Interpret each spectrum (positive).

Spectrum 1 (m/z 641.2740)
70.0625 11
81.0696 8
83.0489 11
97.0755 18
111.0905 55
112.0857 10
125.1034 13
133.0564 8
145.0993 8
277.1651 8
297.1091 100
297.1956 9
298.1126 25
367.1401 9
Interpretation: Best ion formula, uncertain: C36H42NaO9+. Another ion of the same compound would help confirm this. Retention 1859 s.

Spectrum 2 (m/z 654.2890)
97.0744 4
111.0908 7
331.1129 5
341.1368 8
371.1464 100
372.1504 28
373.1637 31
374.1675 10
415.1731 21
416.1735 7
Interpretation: Best ion formula, uncertain: C35H44NO11+. Retention 1871 s.
Annotated peaks: 341.1368 C20H21O5+; 371.1464 C21H23O6+; 373.1637 C21H25O6+; 415.1731 C23H27O7+

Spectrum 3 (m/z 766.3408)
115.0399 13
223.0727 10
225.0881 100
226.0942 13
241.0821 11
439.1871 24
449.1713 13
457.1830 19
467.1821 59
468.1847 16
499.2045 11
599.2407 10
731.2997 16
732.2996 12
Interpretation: Ion C41H52NO13+, likely [M+NH4]+ of C41H48O13; structure open. Likely class: Prenol lipids. A better scan would help confirm this. Retention 1884 s.
Annotated peaks: 223.0727 C15H11O2+; 439.1871 C29H27O4+; 457.1830 C25H29O8+; 467.1821 C30H27O5+; 499.2045 C23H33NO11+•; 731.2997 C41H47O12+ (loss of H2O + NH3); 732.2996 C40H46NO12+ (loss of CH6O)
Possible structures for C41H48O13 [M+NH4]+ (probability): Chlorajaponol, (rel)-, CC=C(C)C(=O)OCC1(O)C2CC2C2(C)C1CC1=C(COC(=O)CCC(=O)OC)C(=O)OC13C1C(=C(C)C(=O)OC)C(=O)C(O)C4(C)C1=C(CC32)C1CC14 (25%); COC(=O)CCC(=O)OCC1=C2CC3C(O)(COC(=O)C=C(C)C)C4CC4C3(C)C3CC4=C5C(C(=C(C)C(=O)OC)C(=O)C(O)C5(C)C5CC45)C23OC1=O (in silico) (4%); something else (71%)

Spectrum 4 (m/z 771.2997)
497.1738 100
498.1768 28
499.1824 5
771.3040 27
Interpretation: Ion C41H48NaO13+, likely [M+Na]+ of C41H48O13; structure open. Another ion of the same compound would help confirm this. Retention 1893 s.
Annotated peaks: 497.1738 C25H30NaO9+; 771.3040 C41H48NaO13+ (precursor)

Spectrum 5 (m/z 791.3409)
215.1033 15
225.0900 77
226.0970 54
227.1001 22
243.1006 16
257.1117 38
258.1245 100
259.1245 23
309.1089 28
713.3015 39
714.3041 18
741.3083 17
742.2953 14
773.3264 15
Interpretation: Best ion formula, uncertain: C47H51O11+. Retention 1947 s.
Annotated peaks: 226.0970 C15H14O2+•; 243.1006 C15H15O3+; 258.1245 C16H18O3+•; 309.1089 C19H17O4+; 773.3264 C47H49O10+ (loss of H2O)
Possible structures for C47H52O12 [M+H-H2O]+ (probability): COC(=O)C(C)=C1C(=O)C(O)C2C3=C(CCC(C(=O)OC)(C4=CC5=C(CC(C)(C(=O)OC)C6=CC7=C(C)C8CC8C7(C)C(O)C6=O)C6CC6C5(C)C(O)C4=O)C13)C1CC12 (13%); something else (87%)

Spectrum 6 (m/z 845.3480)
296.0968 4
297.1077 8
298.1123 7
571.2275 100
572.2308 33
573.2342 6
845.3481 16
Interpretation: Tentatively COC(=O)C(C)=C1C(=O)C(O)C2(C)C3=C(CCC(C(=O)OC)(C4=CC5=C(CC(C(=O)OC)C6=C(C)C7=C(C)C8CC8C7(C)C(O)C6=O)C6CC6C5(C)C(O)C4=O)C13)C1CC12 or a related isomer (C48H54O12, [M+Na]+). Retention 1969 s.
Annotated peaks: 297.1077 C16H18NaO4+; 845.3481 C48H54NaO12+ (precursor)
Possible structures for C48H54O12 [M+Na]+ (probability): COC(=O)C(C)=C1C(=O)C(O)C2(C)C3=C(CCC(C(=O)OC)(C4=CC5=C(CC(C)(C(=O)OC)C6=CC7=C(C)C8CC8C7(C)C(O)C6=O)C6CC6C5(C)C(O)C4=O)C13)C1CC12 (30%); COC(=O)C(C)=C1C(=O)C(O)C2(C)C3=C(CCC(C(=O)OC)(C4=CC5=C(CC(C(=O)OC)C6=C(C)C7=C(C)C8CC8C7(C)C(O)C6=O)C6CC6C5(C)C(O)C4=O)C13)C1CC12 (29%); something else (41%)

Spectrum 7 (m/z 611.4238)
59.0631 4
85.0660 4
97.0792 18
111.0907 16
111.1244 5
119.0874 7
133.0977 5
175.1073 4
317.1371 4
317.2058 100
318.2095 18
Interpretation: Best ion formula, uncertain: C33H59N2O8+. Retention 1973 s.
Annotated peaks: 111.0907 C6H11N2+; 133.0977 C5H13N2O2+; 175.1073 C7H15N2O3+; 317.1371 C18H21O5+; 317.2058 C15H29N2O5+

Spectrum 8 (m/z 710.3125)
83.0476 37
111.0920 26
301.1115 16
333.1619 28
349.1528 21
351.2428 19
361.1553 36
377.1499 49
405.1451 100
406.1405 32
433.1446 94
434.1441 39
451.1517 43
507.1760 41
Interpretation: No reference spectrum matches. No formula scored well. By mass alone: 111.0920 C6H11N2+. Retention 1974 s.

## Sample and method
Sample origin: Sarcandra hainanensis
Mass spectrometer: 6520B Q-TOF LC/MS
Study design: UPLC-MS/MS profiling of a Sarcandra hainanensis plant extract to discover lindenane sesquiterpenoids. Runs differ only by the precursor m/z range acquired; there is no comparison between experimental groups.
Sample metadata: material: plant extract
Dataset: UPLC-MS/MS data of Sarcandra hainanensis extract
